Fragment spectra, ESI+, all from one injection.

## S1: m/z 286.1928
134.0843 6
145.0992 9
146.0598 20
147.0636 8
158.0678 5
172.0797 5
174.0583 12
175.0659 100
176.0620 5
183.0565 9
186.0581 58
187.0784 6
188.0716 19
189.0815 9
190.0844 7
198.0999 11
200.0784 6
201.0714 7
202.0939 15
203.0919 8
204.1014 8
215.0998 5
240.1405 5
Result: Probably not a sample metabolite as such: calcium adduct ion, CaC13H30N2O2+. Observed at 6.6 min.

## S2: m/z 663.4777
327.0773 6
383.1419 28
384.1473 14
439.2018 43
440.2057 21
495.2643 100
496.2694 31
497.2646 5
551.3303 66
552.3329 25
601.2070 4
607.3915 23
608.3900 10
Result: Tentative composition C37H68NaO8+. This spectrum alone may not be enough to confirm it. Some main peaks are unassigned, so the spectrum may be mixed. Observed at 6.7 min.

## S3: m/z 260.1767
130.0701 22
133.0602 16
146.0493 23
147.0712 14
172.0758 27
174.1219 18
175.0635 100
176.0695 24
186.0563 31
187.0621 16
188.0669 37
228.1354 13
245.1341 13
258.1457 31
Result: Probably not a sample metabolite as such: calcium adduct ion, CaC11H28N2O2+. Observed at 8.4 min.

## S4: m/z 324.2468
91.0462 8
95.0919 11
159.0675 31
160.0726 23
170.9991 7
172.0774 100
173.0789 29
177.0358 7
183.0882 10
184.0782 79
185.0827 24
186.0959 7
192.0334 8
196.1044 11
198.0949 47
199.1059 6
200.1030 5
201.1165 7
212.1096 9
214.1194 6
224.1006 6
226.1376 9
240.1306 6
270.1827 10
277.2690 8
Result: Probably not a sample metabolite as such: calcium adduct ion, CaC17H36N2O+. Observed at 5.1 min.

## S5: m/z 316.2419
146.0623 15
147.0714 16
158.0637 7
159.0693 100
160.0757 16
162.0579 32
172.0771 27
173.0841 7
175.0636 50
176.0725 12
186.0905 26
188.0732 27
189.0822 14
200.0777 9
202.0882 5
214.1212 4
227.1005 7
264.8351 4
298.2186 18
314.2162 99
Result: Probably not a sample metabolite as such: calcium adduct ion, CaC15H36N2O2+. Observed at 5.2 min.

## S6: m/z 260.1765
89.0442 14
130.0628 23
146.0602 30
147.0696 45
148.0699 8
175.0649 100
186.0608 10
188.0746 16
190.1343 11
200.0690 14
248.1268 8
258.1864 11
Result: Probably not a sample metabolite as such: calcium adduct ion, CaC11H28N2O2+. Observed at 7.6 min.

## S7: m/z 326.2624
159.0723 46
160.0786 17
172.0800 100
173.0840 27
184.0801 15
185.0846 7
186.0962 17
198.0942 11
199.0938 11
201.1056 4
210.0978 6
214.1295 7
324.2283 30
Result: Probably not a sample metabolite as such: calcium adduct ion, CaC17H38N2O+. Observed at 5.3 min.

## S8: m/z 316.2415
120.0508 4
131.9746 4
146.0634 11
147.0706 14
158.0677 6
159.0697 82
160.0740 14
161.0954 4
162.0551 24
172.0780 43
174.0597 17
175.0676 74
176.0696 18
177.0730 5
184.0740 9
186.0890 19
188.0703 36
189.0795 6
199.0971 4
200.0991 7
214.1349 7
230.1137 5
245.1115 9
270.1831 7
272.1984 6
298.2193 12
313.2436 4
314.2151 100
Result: Probably not a sample metabolite as such: calcium adduct ion, CaC15H36N2O2+. This scan alone may not settle the call. Observed at 5.2 min.

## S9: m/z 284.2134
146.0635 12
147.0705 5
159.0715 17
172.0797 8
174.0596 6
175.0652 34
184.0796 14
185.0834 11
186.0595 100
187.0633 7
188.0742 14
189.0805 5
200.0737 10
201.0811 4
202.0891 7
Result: Probably not a sample metabolite as such: calcium adduct ion, CaC14H32N2O+. Observed at 4.8 min.

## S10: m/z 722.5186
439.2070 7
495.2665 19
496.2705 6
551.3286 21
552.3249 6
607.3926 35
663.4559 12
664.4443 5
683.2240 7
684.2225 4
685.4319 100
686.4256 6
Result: Tentative composition C39H74NNaO7P+. Another ion of the same compound would help confirm this. Some main peaks are unassigned, so the spectrum may be mixed. Observed at 7.1 min.

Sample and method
Species: Pseudomonas aeruginosa
Acquired on: microTOF LC
Preparation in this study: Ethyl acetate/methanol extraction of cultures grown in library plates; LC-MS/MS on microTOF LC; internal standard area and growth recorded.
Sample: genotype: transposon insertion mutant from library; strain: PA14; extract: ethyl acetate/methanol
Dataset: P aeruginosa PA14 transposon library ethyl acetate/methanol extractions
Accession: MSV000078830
